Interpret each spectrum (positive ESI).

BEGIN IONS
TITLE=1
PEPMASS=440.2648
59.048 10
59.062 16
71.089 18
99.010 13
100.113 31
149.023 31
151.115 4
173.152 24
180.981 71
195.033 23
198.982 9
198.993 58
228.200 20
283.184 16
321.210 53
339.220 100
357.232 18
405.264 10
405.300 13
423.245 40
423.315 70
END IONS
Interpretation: Ion formula C20H42NO7S+; adduct and structure open. A better scan would help confirm this. RT 1.0 min.

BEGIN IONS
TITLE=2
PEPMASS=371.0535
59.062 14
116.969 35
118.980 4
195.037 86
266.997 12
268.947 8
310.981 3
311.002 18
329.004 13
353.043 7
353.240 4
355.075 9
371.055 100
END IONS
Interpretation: Likely metal adduct ion. RT 3.1 min.

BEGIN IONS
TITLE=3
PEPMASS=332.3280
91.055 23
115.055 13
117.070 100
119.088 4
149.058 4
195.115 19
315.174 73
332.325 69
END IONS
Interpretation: Small ions: 117.070 C9H9+, 115.055 C9H7+, 91.055 C7H7+. Often a marker: 91.055 (benzyl or tropylium); isomers are possible. No confident formula. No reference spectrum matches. RT 1.5 min.

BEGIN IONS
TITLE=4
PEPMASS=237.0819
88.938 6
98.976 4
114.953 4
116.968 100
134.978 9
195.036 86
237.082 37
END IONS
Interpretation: Probably not a sample metabolite as such: calcium adduct ion, CaC8H21O3S+. RT 3.1 min.

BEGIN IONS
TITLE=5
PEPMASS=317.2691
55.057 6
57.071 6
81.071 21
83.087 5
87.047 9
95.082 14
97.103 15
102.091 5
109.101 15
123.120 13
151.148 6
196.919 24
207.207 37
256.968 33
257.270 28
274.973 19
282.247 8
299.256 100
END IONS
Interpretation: Likely formula C18H36O4 ([M+H]+, ion C18H37O4+). RT 2.0 min.

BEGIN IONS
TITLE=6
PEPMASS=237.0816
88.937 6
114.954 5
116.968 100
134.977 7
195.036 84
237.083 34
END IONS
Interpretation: Probably not a sample metabolite as such: calcium adduct ion, CaC8H21O3S+. RT 2.8 min.

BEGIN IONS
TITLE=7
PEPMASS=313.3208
57.072 1
60.046 1
71.087 1 C5H11+
91.055 3 C7H7+
142.159 13 C9H20N+
149.023 4
172.169 15 C10H22NO+
183.104 1
184.103 2
184.166 1
191.108 2
205.090 1
313.322 100 C19H41N2O+ precursor
END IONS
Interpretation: Likely formula C19H40N2O ([M+H]+, ion C19H41N2O+). Likely class: Carboxylic acids and derivatives. RT 1.3 min.

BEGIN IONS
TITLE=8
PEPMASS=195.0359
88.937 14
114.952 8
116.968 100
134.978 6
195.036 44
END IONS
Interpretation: Likely inorganic or metal-containing ion. RT 1.1 min.

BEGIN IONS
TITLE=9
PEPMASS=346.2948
55.056 4
67.056 5
69.071 7
81.071 7
83.087 6 C6H11+
93.071 5 C7H9+
95.086 6 C7H11+
97.102 5
107.086 4 C8H11+
121.101 18 C9H13+
123.116 7 C9H15+
135.117 19 C10H15+
137.132 7 C10H17+
149.132 10 C11H17+
163.148 5 C12H19+
219.211 45 C16H27+
237.222 76 C16H29O+
255.232 17 C16H31O2+
311.258 100 C19H35O3+
329.269 69 C19H37O4+
346.296 9 C19H40NO4+ precursor
END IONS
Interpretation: Likely formula C19H36O4 ([M+NH4]+, ion C19H40NO4+). Likely class: Glycerolipids. RT 2.0 min.

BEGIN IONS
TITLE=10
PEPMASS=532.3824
89.060 4
121.064 3 C8H9O+
133.085 6
165.090 4 C10H13O2+
177.112 3
209.116 2 C12H17O3+
233.189 6 C16H25O+ (*CCOc1ccc(C(C)(C)CC(C)(C)C)cc1)
277.215 12 C18H29O2+ (*CCOCCOc1ccc(C(C)(C)CC(C)(C)C)cc1)
321.241 3
403.230 18 C20H35O8+ (*c1ccc(OCCOCCOCCOCCOCCOCCOCCO)cc1)
515.356 51 C28H51O8+
532.382 100 C28H54NO8+ precursor
END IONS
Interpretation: [M+NH4]+ of C28H50O8, probably CC(C)(C)CC(C)(C)c1ccc(OCCOCCOCCOCCOCCOCCOCCO)cc1. Likely class: Benzene and substituted derivatives. RT 1.1 min.
Chance of each structure for C28H50O8 [M+NH4]+: 0.75 CC(C)(C)CC(C)(C)c1ccc(OCCOCCOCCOCCOCCOCCOCCO)cc1; 0.04 CCCCCC(C)(C)c1ccc(OCCOCCOCCOCCOCCOCCOCCO)cc1; 0.21 other

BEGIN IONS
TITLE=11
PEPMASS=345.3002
69.072 4
71.089 8
81.071 12 C6H9+
83.087 8
95.087 12
109.103 11
123.116 7 C9H15+
137.140 6
151.152 5
235.240 6
253.256 20
262.973 4
271.267 5
327.291 100 C20H39O3+
328.081 61
345.299 29 C20H41O4+ precursor
END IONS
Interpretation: Tentatively the lipid MG 17:0 (C20H40O4, [M+H]+). A better scan would help confirm this. RT 3.0 min.

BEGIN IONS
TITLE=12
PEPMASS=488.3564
89.061 4
121.065 5 C8H9O+
133.085 6
165.091 7 C10H13O2+
177.112 4
209.116 4 C12H17O3+
233.190 8 C16H25O+ (*CCOc1ccc(C(C)(C)CC(C)(C)C)cc1)
277.217 13
359.206 32 C18H31O7+ (*c1ccc(OCCOCCOCCOCCOCCOCCO)cc1)
471.330 70 C26H47O7+
488.357 100 C26H50NO7+ precursor
END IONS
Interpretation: [M+NH4]+ of C26H46O7, probably CC(C)(C)CC(C)(C)c1ccc(OCCOCCOCCOCCOCCOCCO)cc1. Likely class: Benzene and substituted derivatives. RT 1.3 min.
Chance of each structure for C26H46O7 [M+NH4]+: 0.78 CC(C)(C)CC(C)(C)c1ccc(OCCOCCOCCOCCOCCOCCO)cc1; 0.22 other

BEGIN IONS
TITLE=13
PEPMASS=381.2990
79.056 3
81.071 3 C6H9+
93.070 3 C7H9+
95.087 3 C7H11+
107.087 3 C8H11+
121.102 6 C9H13+
131.085 6 C10H11+
133.100 3 C10H13+
135.117 5 C10H15+
145.101 5 C11H13+
149.096 3 C10H13O+
149.131 3
159.117 5 C12H15+
173.133 4 C13H17+
191.178 3 C14H23+
205.195 8 C15H25+
247.242 6 C18H31+
261.259 4 C19H33+
271.241 33 C20H31+
289.252 63 C20H33O+
307.262 3 C20H35O2+
363.291 18 C23H39O3+
381.297 100 C23H41O4+ precursor
END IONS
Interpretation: Ion formula probably C23H41O4+. RT 2.8 min.

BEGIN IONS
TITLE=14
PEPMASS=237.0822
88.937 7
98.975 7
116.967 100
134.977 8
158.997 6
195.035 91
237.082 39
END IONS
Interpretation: Probably not a sample metabolite as such: calcium adduct ion, CaC8H21O3S+. RT 1.2 min.

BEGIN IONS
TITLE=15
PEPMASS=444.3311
89.061 6
121.064 15 C8H9O+
133.085 10
165.090 14
209.116 7 C12H17O3+
233.188 8 C16H25O+ (*CCOc1ccc(C(C)(C)CC(C)(C)C)cc1)
277.215 12
315.179 76 C16H27O6+ (*c1ccc(OCCOCCOCCOCCOCCO)cc1)
427.303 100 C24H43O6+
444.330 90 C24H46NO6+ precursor
END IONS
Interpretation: [M+NH4]+ of C24H42O6, probably CC(C)(C)CC(C)(C)c1ccc(OCCOCCOCCOCCOCCO)cc1. Likely class: Benzene and substituted derivatives. RT 1.2 min.
Chance of each structure for C24H42O6 [M+NH4]+: 0.74 CC(C)(C)CC(C)(C)c1ccc(OCCOCCOCCOCCOCCO)cc1; 0.05 CCCCCC(C)(C)c1ccc(OCCOCCOCCOCCOCCO)cc1; 0.21 other

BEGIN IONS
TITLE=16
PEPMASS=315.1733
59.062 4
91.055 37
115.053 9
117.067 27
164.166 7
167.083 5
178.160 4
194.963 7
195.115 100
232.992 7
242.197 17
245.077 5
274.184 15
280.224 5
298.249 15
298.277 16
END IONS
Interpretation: Ion formula probably C23H23O+. A better scan would help confirm this. RT 1.5 min.

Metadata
Source: Homo sapiens
Strain: Huh-7
Material: cultured liver cells
Method: positive mode QTOF
Data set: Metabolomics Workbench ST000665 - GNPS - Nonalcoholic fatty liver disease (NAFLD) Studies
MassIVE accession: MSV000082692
